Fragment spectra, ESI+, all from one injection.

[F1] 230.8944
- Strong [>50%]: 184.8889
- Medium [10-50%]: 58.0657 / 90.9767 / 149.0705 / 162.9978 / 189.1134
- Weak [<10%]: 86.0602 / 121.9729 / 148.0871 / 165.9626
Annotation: Losses from the precursor: CH2O2 to 184.8889. Retention time: 8.9 min.

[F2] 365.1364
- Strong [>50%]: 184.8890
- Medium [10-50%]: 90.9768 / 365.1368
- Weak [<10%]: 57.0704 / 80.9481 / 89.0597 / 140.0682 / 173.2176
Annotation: By mass alone: 89.0597 C4H9O2+, 57.0704 C4H9+. Retention time: 8.9 min.

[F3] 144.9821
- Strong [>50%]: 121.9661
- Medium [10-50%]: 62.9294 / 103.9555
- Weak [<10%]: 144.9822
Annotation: Reads as inorganic or metal-containing ion. (p = 0.80). Retention time: 8.9 min.

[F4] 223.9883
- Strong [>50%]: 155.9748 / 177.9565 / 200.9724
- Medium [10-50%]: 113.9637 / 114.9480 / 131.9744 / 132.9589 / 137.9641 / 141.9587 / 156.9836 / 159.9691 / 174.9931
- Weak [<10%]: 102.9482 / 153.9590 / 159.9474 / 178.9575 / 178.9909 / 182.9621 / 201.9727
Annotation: Reads as inorganic or metal-containing ion. (p = 0.80). Retention time: 8.9 min.

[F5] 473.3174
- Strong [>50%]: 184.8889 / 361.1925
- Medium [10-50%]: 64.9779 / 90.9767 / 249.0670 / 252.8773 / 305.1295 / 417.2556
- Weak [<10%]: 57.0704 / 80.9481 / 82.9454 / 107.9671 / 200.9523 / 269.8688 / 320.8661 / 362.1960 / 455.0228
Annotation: Tentative composition C29H46O3P+. This scan alone may not settle the call. (p = 0.73). Retention time: 8.9 min.
Peak formulas, by exact mass: 57.0704 C4H9+ | 249.0670 C13H14O3P+ | 305.1295 C17H22O3P+ | 361.1925 C21H30O3P+ | 417.2556 C25H38O3P+ loss of C4H8

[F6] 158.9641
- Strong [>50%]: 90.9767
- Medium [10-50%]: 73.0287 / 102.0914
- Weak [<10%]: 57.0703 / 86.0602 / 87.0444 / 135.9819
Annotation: Reads as inorganic or metal-containing ion. This scan alone may not settle the call. (p = 0.78). Retention time: 8.9 min.

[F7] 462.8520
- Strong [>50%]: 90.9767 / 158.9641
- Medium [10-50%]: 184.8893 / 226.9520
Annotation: Likely salt cluster ion: C4H8O10Cl2Na6K+. (p = 0.87). Retention time: 8.9 min.

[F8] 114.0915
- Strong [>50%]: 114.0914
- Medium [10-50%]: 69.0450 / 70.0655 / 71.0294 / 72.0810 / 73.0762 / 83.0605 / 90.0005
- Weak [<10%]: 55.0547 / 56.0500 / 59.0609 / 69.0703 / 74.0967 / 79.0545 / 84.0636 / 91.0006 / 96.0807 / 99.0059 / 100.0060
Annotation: Composition C6H12NO+; not identified further. Retention time: 8.9 min.

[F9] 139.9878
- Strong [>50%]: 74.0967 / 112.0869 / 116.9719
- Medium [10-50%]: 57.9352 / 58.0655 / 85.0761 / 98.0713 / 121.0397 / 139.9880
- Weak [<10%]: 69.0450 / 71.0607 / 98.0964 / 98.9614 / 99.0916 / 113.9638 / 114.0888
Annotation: Unassigned. Retention time: 8.9 min.

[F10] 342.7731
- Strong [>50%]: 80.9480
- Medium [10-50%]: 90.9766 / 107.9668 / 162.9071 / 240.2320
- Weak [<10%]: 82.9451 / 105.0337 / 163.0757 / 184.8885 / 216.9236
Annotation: Reads as inorganic or metal-containing ion. (p = 0.80). Retention time: 8.9 min.

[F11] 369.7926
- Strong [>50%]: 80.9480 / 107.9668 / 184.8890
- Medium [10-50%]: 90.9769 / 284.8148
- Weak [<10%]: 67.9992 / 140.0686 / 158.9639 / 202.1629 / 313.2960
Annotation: Reads as inorganic or metal-containing ion. (p = 0.80). Retention time: 9.0 min.

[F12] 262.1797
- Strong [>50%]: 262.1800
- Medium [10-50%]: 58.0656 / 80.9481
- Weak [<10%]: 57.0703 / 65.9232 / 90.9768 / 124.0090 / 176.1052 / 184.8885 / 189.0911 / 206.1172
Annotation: Tentative composition C16H24NO2+. This scan alone may not settle the call. Retention time: 9.0 min.

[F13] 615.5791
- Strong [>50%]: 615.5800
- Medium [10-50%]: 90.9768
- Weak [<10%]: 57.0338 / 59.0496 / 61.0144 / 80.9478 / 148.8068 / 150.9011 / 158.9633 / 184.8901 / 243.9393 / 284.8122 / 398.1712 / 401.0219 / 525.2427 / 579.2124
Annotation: Reads as inorganic or metal-containing ion. This scan alone may not settle the call. (p = 0.78). Retention time: 9.0 min.

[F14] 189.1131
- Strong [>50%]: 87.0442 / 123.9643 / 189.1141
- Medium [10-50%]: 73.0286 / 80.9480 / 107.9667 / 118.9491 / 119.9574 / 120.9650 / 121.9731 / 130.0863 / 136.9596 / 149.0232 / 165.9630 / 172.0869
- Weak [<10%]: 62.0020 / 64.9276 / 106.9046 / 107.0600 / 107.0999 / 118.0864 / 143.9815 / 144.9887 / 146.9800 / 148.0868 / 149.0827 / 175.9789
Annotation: Tentative composition C10H13N4+. The call may need more than this one scan. Some main peaks are unassigned, so the spectrum may be mixed. Retention time: 9.0 min.

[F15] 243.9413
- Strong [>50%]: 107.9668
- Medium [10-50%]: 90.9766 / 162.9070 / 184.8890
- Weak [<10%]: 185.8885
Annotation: Reads as inorganic or metal-containing ion. (p = 0.80). Retention time: 9.0 min.

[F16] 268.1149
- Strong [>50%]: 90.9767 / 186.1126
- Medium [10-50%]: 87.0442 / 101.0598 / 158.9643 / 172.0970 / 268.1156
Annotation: By mass alone: 172.0970 C8H14NO3+, 101.0598 C5H9O2+, 87.0442 C4H7O2+. Retention time: 9.0 min.

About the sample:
Species: Mus musculus
Instrument: Q Exactive
Preparation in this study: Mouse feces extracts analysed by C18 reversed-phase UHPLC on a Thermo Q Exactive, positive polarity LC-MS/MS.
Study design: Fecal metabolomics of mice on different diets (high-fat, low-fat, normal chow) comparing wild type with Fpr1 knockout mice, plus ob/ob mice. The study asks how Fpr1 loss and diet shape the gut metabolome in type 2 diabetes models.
This injection: material: feces; medium: high-fat diet; genotype: wild type
Title: SEED - Fpr1
MassIVE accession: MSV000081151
